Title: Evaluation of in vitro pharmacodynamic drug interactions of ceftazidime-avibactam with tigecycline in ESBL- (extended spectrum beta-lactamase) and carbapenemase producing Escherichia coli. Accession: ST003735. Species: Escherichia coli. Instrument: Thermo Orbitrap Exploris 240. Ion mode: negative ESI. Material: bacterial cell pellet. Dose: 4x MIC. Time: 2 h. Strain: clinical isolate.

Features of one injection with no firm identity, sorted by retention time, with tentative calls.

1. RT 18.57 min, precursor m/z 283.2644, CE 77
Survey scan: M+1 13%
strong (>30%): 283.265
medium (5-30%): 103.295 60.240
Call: Ion formula C18H35O2-; adduct and structure open. A better scan would help confirm this.

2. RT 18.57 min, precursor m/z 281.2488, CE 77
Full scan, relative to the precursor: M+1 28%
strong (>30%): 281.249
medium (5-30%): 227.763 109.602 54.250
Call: Ion formula C18H33O2-; adduct and structure open. A better scan would help confirm this.

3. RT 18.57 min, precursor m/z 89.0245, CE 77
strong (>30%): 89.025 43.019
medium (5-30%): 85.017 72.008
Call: Mass differences fit CH2O2 to 43.019. Ion formula C3H5O3-; adduct and structure open.

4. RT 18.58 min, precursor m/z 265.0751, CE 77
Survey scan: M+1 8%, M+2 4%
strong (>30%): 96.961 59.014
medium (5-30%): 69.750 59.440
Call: Ion C10H17O6S-, likely [M-H]- of C10H18O6S; structure open. A better scan would help confirm this. Estimated probability 0.78.

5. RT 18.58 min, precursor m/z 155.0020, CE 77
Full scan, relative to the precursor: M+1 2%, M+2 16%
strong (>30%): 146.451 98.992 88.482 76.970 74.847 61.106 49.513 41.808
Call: Ion formula C3H7O5S-; adduct and structure open. A better scan would help confirm this.

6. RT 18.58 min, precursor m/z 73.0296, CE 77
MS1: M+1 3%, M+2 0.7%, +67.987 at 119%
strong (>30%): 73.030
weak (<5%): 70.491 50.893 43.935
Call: Ion formula C3H5O2-; adduct and structure open. A better scan would help confirm this.

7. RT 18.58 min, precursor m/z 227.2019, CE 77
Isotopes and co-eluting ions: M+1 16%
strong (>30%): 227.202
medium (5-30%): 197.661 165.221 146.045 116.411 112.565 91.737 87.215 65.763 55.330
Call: Ion formula C14H27O2-; adduct and structure open. A better scan would help confirm this. Much of the strong signal is not assigned to this ion.

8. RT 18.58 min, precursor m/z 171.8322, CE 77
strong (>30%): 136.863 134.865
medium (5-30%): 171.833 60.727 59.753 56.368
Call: Reads as inorganic or metal-containing ion. A better scan would help confirm this. Estimated probability 0.78.

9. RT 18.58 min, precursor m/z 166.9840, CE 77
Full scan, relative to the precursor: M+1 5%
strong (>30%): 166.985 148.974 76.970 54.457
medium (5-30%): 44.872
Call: Reads as inorganic or metal-containing ion. Estimated probability 0.80.

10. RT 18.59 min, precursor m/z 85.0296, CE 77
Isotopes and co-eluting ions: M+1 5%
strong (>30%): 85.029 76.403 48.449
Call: Ion formula C4H5O2-; adduct and structure open. A better scan would help confirm this.

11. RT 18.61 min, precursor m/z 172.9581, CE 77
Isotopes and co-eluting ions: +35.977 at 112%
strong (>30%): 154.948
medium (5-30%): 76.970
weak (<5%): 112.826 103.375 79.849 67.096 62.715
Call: Mass differences fit H2O to 154.948. Tentative composition C2H5O5S2-. A better scan would help confirm this. Estimated probability 0.87.

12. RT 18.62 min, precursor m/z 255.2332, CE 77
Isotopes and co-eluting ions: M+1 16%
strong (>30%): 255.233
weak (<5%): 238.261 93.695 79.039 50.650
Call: Ion formula C16H31O2-; adduct and structure open. A better scan would help confirm this.

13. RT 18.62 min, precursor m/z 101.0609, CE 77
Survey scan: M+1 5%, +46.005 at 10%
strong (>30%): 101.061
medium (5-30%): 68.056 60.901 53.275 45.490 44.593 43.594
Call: Ion formula C5H9O2-; adduct and structure open. A better scan would help confirm this. Much of the strong signal is not assigned to this ion.

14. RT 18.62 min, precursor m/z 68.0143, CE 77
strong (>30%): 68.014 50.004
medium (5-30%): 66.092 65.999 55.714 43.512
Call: Mass differences fit H2O to 50.004. Ion C3H2NO-, likely [M-H]- of C3H3NO; structure open. A better scan would help confirm this. Estimated probability 0.84.
Structure candidates for C3H3NO [M-H]-, most likely first: 2-aminocycloprop-2-en-1-one, Nc1cc1=O 0.24 | Propiolamide, C#CC(N)=O 0.06 | 2-hydroxyprop-2-enenitrile, C=C(O)C#N 0.03 | none of these 0.67

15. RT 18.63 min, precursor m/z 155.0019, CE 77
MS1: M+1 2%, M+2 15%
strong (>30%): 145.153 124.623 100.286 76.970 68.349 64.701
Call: Tentative composition C3H7O5S-. A better scan would help confirm this.
